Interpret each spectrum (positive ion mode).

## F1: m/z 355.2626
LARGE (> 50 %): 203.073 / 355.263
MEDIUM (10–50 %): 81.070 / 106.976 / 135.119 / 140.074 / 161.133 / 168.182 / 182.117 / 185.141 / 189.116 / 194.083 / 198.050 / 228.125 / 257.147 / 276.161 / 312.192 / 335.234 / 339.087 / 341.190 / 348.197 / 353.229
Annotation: Best ion formula, uncertain: C24H35O2+. A better scan would help confirm this. Much of the strong signal is not assigned to this ion. It comes off at 4.5 min.

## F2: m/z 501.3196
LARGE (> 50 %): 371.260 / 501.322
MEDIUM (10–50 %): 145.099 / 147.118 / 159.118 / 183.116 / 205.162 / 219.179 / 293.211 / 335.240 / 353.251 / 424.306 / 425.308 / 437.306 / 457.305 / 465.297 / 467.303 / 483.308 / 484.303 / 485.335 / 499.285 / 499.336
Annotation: Best ion formula, uncertain: C28H46NaO6+. It comes off at 4.7 min.

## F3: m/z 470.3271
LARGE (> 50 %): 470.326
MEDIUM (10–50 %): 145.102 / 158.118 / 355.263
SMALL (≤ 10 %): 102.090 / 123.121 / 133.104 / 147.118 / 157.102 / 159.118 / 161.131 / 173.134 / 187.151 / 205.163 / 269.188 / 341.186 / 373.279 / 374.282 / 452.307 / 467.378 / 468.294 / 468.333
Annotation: Best ion formula, uncertain: C29H44NO4+. It comes off at 4.9 min.

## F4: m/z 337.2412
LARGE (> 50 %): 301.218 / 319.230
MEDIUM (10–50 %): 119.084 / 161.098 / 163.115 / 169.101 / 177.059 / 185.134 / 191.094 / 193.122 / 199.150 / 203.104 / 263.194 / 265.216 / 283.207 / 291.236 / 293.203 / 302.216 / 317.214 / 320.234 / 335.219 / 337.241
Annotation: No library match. No confident formula. Losses from the precursor: H2O to 319.230, CH2O2 to 291.236. It comes off at 4.9 min.

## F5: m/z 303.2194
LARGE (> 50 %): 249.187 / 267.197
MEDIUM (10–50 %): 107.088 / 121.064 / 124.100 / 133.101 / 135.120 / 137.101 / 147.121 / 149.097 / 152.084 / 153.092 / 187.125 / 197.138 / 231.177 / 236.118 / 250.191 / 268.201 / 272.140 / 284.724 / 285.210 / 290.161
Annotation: Best ion formula, uncertain: C16H31O5+. A better scan would help confirm this. It comes off at 5.0 min.

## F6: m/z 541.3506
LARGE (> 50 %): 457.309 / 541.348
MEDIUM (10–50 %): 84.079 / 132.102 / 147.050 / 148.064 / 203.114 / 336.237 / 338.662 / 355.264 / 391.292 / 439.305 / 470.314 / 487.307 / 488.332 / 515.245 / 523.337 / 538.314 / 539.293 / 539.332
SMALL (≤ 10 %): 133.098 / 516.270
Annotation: Best ion formula, uncertain: C28H49N2O8+. A better scan would help confirm this. It comes off at 5.0 min.

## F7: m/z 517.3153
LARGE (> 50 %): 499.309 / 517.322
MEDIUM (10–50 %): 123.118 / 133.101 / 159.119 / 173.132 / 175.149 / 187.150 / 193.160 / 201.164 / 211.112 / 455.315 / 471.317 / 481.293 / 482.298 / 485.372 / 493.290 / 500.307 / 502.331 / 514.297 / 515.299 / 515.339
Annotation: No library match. No confident formula. Losses from the precursor: 2 H2O to 481.293. By mass alone: 123.118 C9H15+. It comes off at 5.0 min.

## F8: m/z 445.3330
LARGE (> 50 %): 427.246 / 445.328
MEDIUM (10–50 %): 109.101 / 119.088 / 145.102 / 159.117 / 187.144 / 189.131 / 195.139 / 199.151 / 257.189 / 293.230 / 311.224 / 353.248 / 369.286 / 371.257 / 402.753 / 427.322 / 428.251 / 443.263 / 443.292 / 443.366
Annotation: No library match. No confident formula. Losses from the precursor: H2O to 427.322. By mass alone: 159.117 C12H15+, 145.102 C11H13+, 109.101 C8H13+. It comes off at 5.5 min.

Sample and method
Source: Mus musculus
Instrument: maXis
Preparation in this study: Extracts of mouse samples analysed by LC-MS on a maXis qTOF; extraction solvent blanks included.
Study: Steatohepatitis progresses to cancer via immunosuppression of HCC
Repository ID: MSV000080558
